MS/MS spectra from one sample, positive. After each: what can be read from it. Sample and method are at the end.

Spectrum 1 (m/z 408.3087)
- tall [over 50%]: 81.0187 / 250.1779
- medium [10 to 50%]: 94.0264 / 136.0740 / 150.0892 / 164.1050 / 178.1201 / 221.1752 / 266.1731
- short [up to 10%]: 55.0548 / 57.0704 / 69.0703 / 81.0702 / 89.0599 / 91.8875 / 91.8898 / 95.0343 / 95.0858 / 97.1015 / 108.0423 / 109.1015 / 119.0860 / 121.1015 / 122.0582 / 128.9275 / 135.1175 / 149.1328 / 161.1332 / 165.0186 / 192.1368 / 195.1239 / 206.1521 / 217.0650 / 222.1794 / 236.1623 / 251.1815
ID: Low-mass fragments fit 109.1015 C8H13+, 95.0858 C7H11+, 81.0702 C6H9+. No formula scored well. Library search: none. Elutes at 413 s.

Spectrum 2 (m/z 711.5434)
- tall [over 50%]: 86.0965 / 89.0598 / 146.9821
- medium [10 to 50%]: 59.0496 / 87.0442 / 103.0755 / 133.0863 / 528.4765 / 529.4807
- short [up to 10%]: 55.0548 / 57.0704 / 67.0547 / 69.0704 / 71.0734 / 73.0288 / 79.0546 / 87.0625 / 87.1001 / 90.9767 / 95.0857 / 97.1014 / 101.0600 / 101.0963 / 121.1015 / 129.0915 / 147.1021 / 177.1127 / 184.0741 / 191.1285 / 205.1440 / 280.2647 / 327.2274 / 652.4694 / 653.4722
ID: A weak lead: SM 33:1;O2, C38H77N2O6P, [M+Na]+. Elutes at 416 s.
Peaks: 57.0704 C4H9+; 59.0496 C3H7O+; 67.0547 C5H7+; 69.0704 C5H9+; 73.0288 C3H5O2+; 86.0965 C5H12N+; 87.0442 C4H7O2+; 95.0857 C7H11+; 101.0600 C5H9O2+; 103.0755 C5H11O2+; 146.9821 C2H5NaO4P+; 147.1021 C7H15O3+; 280.2647 C18H34NO+; 528.4765 C33H63NNaO2+; 652.4694 C35H68NNaO6P+ (C3H9N lost)

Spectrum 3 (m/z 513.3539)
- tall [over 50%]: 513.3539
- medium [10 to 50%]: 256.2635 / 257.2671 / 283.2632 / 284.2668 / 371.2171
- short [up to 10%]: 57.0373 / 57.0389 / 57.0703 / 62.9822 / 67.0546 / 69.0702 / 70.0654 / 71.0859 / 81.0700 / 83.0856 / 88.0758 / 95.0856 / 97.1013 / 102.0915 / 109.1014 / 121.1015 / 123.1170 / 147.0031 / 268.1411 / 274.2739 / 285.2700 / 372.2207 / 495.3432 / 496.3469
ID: Tentative composition C27H49N2O7+. This scan alone may not settle the call. Elutes at 414 s.
Peaks: 57.0703 C4H9+; 69.0702 C5H9+; 70.0654 C4H8N+; 71.0859 C5H11+; 81.0700 C6H9+; 83.0856 C6H11+; 88.0758 C4H10NO+; 95.0856 C7H11+; 97.1013 C7H13+; 102.0915 C5H12NO+; 147.0031 C3H3N2O5+; 256.2635 C16H34NO+; 274.2739 C16H36NO2+; 283.2632 C18H35O2+; 495.3432 C27H47N2O6+ (H2O lost); 513.3539 C27H49N2O7+ (precursor)

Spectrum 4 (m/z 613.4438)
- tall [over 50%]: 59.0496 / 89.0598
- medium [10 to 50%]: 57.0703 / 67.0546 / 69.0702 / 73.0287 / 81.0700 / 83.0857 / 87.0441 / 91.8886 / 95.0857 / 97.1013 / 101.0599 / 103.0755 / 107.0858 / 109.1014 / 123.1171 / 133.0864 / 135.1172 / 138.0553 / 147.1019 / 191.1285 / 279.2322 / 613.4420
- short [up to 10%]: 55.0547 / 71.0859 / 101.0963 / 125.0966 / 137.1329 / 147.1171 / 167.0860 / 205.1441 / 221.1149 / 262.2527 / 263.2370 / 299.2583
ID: Tentative composition C36H62NaO6+. This ion alone may not settle the call. Elutes at 414 s.
Peaks: 55.0547 C4H7+; 57.0703 C4H9+; 59.0496 C3H7O+; 67.0546 C5H7+; 69.0702 C5H9+; 71.0859 C5H11+; 73.0287 C3H5O2+; 81.0700 C6H9+; 83.0857 C6H11+; 87.0441 C4H7O2+; 95.0857 C7H11+; 97.1013 C7H13+; 101.0599 C5H9O2+; 101.0963 C6H13O+; 103.0755 C5H11O2+; 107.0858 C8H11+; 109.1014 C8H13+; 123.1171 C9H15+; 125.0966 C8H13O+; 135.1172 C10H15+; 137.1329 C10H17+; 147.1019 C7H15O3+; 147.1171 C11H15+; 167.0860 C13H11+; 191.1285 C9H19O4+; 205.1441 C10H21O4+; 221.1149 C11H18NaO3+; 263.2370 C18H31O+; 279.2322 C18H31O2+; 299.2583 C18H35O3+; 613.4420 C36H62NaO6+ (precursor)

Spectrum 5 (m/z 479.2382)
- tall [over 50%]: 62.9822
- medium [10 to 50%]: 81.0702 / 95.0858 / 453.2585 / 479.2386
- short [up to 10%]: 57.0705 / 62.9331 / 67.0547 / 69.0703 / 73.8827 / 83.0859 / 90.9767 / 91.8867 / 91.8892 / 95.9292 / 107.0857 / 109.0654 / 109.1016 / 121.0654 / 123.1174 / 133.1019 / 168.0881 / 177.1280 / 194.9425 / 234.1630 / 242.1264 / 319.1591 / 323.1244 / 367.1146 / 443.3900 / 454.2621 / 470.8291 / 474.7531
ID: Low-mass fragments fit 123.1174 C9H15+, 109.1016 C8H13+, 95.0858 C7H11+, 83.0859 C6H11+, 81.0702 C6H9+, 69.0703 C5H9+. No formula scored well. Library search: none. Elutes at 418 s.

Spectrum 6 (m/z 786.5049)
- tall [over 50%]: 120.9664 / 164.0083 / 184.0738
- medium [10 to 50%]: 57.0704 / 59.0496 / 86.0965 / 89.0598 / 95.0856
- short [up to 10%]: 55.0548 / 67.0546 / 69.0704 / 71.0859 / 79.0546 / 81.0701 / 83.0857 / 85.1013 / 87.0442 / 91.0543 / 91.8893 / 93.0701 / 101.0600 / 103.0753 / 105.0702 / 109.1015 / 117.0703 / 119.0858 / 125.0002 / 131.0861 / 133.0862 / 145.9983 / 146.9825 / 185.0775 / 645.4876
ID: Tentative composition C43H74NNaO8P+. Elutes at 413 s.
Peaks: 55.0548 C4H7+; 57.0704 C4H9+; 59.0496 C3H7O+; 67.0546 C5H7+; 69.0704 C5H9+; 71.0859 C5H11+; 79.0546 C6H7+; 81.0701 C6H9+; 86.0965 C5H12N+; 87.0442 C4H7O2+; 91.0543 C7H7+; 93.0701 C7H9+; 95.0856 C7H11+; 101.0600 C5H9O2+; 103.0753 C5H11O2+; 105.0702 C8H9+; 109.1015 C8H13+; 131.0861 C10H11+; 145.9983 C2H6NNaO3P+; 164.0083 C2H8NNaO4P+

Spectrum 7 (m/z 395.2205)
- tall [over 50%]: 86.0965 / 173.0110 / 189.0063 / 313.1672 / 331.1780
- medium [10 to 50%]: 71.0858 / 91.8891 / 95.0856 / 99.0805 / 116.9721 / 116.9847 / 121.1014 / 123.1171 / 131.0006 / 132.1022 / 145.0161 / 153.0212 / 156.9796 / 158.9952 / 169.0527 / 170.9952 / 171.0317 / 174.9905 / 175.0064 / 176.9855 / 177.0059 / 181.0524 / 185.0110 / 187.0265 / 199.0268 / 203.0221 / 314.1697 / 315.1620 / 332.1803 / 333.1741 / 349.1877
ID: Low-mass fragments fit 132.1022 C6H14NO2+, 123.1171 C9H15+, 121.1014 C9H13+, 99.0805 C6H11O+, 95.0856 C7H11+, 86.0965 C5H12N+, 71.0858 C5H11+. No formula scored well. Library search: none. Elutes at 412 s.

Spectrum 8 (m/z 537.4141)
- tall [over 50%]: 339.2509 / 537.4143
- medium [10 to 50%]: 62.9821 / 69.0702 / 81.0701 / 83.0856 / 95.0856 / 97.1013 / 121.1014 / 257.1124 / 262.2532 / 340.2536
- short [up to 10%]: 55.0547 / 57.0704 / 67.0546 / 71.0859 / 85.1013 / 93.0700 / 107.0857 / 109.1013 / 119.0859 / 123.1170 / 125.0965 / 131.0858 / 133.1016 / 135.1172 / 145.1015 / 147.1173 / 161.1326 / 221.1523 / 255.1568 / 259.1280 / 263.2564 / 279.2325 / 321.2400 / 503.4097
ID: Low-mass fragments fit 161.1326 C12H17+, 147.1173 C11H15+, 145.1015 C11H13+, 135.1172 C10H15+, 133.1016 C10H13+, 131.0858 C10H11+, 125.0965 C8H13O+, 123.1170 C9H15+, 121.1014 C9H13+, 119.0859 C9H11+, 109.1013 C8H13+, 107.0857 C8H11+, 97.1013 C7H13+, 95.0856 C7H11+, 93.0700 C7H9+, 85.1013 C6H13+, 83.0856 C6H11+, 81.0701 C6H9+, 71.0859 C5H11+, 69.0702 C5H9+, 67.0546 C5H7+, 57.0704 C4H9+, 55.0547 C4H7+. No formula scored well. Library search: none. Elutes at 417 s.

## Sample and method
Organism or sample type: Homo sapiens
MS platform: Q Exactive
Study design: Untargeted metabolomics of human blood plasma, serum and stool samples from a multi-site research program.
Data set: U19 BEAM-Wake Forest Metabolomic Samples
